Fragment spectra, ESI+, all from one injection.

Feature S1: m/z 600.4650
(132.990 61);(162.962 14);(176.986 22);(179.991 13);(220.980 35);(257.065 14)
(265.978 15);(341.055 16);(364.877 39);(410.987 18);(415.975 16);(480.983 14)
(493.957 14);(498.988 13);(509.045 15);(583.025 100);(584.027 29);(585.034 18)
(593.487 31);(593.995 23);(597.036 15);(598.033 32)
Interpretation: Tentative composition C30H66NO10+. A better scan would help confirm this. It comes off at 398 s.

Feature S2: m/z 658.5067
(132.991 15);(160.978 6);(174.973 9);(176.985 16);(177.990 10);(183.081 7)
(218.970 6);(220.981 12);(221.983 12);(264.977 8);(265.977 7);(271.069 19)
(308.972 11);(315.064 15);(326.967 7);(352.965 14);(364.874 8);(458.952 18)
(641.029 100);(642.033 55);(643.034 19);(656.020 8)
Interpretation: Tentative composition C33H72NO11+. A better scan would help confirm this. It comes off at 398 s.

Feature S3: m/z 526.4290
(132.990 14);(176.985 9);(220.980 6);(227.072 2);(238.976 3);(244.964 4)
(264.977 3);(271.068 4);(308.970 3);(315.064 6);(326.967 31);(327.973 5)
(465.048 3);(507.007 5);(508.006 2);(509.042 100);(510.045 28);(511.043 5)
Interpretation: Tentative composition C27H60NO8+. A better scan would help confirm this. Some main peaks are unassigned, so the spectrum may be mixed. It comes off at 399 s.

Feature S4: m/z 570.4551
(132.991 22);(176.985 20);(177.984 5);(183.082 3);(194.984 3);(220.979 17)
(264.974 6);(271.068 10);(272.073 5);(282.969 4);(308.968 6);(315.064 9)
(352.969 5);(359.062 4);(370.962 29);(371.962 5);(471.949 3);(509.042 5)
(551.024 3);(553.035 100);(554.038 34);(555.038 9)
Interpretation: Tentative composition C29H64NO9+. A better scan would help confirm this. Some main peaks are unassigned, so the spectrum may be mixed. It comes off at 399 s.

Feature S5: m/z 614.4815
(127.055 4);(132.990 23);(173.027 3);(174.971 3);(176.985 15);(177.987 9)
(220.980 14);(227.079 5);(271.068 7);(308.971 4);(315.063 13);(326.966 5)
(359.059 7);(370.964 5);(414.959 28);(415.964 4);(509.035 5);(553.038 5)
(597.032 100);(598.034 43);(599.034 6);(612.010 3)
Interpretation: Composition C31H68NO10+; not identified further. A better scan would help confirm this. It comes off at 399 s.

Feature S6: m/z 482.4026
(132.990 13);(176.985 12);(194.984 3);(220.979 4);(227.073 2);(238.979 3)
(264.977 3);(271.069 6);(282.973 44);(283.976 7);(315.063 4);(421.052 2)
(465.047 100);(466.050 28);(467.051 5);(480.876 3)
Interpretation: Tentative composition C25H56NO7+. A better scan would help confirm this. Some main peaks are unassigned, so the spectrum may be mixed. It comes off at 399 s.

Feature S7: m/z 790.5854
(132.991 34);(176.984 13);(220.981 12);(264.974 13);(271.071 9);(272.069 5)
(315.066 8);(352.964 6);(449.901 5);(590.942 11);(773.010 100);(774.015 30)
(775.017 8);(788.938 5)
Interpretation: Tentative composition C39H84NO14+. A better scan would help confirm this. It comes off at 400 s.

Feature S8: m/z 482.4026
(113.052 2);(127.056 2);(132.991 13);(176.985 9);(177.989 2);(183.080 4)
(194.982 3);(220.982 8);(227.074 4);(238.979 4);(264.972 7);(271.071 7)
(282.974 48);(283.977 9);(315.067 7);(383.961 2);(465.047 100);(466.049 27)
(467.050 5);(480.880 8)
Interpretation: Tentative composition C25H56NO7+. A better scan would help confirm this. Some main peaks are unassigned, so the spectrum may be mixed. It comes off at 400 s.

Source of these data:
Source: Homo sapiens
Acquired on: maXis
Material: skin swab
Dataset: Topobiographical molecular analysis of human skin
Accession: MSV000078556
